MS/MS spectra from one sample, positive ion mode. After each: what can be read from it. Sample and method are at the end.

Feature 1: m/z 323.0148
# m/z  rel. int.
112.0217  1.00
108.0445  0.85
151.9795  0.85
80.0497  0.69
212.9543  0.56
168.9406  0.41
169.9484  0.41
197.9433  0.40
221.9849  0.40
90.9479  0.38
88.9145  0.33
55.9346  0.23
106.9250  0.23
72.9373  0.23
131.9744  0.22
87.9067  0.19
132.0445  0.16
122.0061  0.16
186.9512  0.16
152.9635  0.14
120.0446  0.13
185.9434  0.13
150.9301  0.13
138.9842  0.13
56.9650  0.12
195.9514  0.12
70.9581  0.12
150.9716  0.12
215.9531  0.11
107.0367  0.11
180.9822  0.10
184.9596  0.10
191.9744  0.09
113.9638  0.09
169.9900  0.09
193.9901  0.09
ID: Reads as inorganic or metal-containing ion. Collision energy 80.

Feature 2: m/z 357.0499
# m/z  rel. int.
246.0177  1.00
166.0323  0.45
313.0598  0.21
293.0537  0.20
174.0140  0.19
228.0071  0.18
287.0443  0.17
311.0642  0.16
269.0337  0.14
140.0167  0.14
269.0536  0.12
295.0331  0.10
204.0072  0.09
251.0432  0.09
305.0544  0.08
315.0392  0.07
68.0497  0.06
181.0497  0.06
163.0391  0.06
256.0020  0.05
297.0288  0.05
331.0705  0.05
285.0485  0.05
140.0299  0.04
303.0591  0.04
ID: Mass differences fit CO2 to 313.0598, C5H7NO3 to 228.0071. Fragments with one fitting formula: 68.0497 C4H6N+. Formula: undetermined. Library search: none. Collision energy 40.

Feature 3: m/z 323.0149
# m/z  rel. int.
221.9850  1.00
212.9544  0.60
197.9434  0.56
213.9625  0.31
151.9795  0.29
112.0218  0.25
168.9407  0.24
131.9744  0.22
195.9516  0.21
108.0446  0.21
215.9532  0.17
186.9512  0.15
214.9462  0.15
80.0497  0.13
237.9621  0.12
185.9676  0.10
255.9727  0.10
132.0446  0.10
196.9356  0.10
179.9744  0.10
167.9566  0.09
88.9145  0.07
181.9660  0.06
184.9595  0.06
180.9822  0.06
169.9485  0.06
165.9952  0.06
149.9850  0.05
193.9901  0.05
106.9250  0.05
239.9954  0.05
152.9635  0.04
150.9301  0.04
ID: Reads as inorganic or metal-containing ion. Collision energy 60.

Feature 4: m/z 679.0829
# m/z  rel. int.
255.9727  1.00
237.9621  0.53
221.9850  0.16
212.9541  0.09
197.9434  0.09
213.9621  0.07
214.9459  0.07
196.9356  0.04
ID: Reads as inorganic or metal-containing ion. Collision energy 60.

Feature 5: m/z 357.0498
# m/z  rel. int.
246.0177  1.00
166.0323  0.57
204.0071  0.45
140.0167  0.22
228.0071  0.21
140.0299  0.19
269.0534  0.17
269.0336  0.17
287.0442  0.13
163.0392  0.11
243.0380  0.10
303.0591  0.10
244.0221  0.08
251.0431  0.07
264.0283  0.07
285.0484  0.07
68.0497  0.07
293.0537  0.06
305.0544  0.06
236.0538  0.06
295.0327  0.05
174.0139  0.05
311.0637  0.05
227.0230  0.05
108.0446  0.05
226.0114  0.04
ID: Mass differences fit C5H7NO3 to 228.0071. Fragments with one fitting formula: 68.0497 C4H6N+. Formula: undetermined. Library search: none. Collision energy 50.

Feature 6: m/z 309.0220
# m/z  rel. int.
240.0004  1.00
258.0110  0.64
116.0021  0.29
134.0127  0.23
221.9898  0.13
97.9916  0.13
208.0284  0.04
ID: Reads as metal adduct ion. Collision energy 40.

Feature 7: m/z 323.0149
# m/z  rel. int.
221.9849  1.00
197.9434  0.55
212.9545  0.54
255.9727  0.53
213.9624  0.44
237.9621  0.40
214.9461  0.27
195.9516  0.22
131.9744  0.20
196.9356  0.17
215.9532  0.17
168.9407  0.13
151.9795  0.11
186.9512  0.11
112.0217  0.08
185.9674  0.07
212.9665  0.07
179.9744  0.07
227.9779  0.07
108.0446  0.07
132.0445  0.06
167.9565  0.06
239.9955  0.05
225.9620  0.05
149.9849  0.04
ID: Reads as inorganic or metal-containing ion. Collision energy 50.

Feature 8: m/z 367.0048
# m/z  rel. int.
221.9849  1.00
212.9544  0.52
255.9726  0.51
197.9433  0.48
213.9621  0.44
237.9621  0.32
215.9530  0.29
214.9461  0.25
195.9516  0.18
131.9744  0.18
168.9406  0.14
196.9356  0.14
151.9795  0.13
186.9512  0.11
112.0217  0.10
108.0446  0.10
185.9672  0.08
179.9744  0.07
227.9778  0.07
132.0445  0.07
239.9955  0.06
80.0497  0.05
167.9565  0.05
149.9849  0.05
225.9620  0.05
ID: Reads as inorganic or metal-containing ion. Collision energy 60.

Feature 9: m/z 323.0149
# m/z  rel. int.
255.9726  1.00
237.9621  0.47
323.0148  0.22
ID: Reads as inorganic or metal-containing ion. Collision energy 15.

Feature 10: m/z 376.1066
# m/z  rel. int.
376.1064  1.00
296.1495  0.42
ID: Tentative composition C15H22NO8S+. This scan alone may not settle the call. Collision energy 15.
Peaks:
- 296.1495 C15H22NO5+ (loss of SO3)
- 376.1064 precursor

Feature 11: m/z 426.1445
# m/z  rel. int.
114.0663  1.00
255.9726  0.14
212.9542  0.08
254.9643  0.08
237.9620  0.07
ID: Fragments with one fitting formula: 114.0663 C4H8N3O+. Ranked ion formulas (unconfirmed): C17H24N5O6S+, score 0.11. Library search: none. Collision energy 50.

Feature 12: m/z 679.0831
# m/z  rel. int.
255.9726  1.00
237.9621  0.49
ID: Reads as inorganic or metal-containing ion. Collision energy 50.

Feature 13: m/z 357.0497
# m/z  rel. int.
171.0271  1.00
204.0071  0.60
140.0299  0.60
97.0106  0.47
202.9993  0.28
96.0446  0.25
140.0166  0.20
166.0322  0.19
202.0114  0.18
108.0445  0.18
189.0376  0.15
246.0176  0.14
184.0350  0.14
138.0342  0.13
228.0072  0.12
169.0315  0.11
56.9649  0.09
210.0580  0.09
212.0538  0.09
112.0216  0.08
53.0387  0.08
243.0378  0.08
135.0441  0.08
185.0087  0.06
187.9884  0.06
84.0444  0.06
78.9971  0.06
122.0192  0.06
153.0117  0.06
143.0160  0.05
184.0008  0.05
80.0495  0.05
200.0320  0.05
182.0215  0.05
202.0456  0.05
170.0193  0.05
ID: Mass differences fit C5H7NO3 to 228.0072. Fragments with one fitting formula: 108.0445 C6H6NO+, 96.0446 C5H6NO+, 84.0444 C4H6NO+, 80.0495 C5H6N+, 53.0387 C4H5+. Formula: undetermined. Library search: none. Collision energy 80.

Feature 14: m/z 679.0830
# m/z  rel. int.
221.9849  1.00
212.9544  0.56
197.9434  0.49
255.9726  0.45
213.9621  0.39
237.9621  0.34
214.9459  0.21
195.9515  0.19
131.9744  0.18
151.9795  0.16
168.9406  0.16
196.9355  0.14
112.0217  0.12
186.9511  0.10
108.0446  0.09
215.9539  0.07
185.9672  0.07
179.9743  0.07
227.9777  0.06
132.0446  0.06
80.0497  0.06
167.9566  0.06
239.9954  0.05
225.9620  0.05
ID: Reads as inorganic or metal-containing ion. Collision energy 80.

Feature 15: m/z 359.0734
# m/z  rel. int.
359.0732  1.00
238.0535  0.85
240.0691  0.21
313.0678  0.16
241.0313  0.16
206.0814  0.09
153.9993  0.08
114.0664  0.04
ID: [M+H]+ of C14H18N2O5S2; best candidate, uncertain: NC(CSSCC(NC(=O)Cc1ccccc1)C(=O)O)C(=O)O. Class: Carboxylic acids and derivatives. Collision energy 15.
Chance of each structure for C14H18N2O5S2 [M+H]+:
- NC(CSSCC(NC(=O)Cc1ccccc1)C(=O)O)C(=O)O, p=0.57
- none of these, p=0.43
Peaks:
- 153.9993 C3H8NO2S2+
- 206.0814 C11H12NO3+ (loss of C3H7NO2S2)
- 238.0535 C11H12NO3S+ (loss of C3H7NO2S)
- 240.0691 C11H14NO3S+ (loss of C3H5NO2S)
- 241.0313 C6H13N2O4S2+ (loss of C8H6O)
- 313.0678 C13H17N2O3S2+ (loss of CH2O2)
- 359.0732 precursor

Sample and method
Species named by the depositors: Homo sapiens
Study: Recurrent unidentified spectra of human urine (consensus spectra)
